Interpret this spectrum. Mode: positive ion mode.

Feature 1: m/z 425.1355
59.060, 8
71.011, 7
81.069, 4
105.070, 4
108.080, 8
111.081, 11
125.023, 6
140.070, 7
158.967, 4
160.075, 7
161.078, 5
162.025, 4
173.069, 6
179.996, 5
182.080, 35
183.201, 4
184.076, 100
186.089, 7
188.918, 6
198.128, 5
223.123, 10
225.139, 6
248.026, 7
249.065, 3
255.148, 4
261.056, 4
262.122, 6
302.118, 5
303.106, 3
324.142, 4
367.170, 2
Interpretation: By mass alone: 125.023 C6H5O3+, 111.081 C7H11O+, 108.080 C7H10N+, 59.060 C2H7N2+. It comes off at 554 s.

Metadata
Organism: Aspergillus section Flavi
Mass spectrometer: Agilent Quadrupole Time-of-Flight LC/MS
Preparation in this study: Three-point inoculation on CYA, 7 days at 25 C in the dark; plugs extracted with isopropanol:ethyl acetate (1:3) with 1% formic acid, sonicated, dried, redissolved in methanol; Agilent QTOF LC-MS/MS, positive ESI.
Sample metadata: extract: isopropanol:ethyl acetate (1:3) with 1% formic acid; time: 7 days; material: agar culture plugs; medium: Czapek yeast agar (CYA)
Data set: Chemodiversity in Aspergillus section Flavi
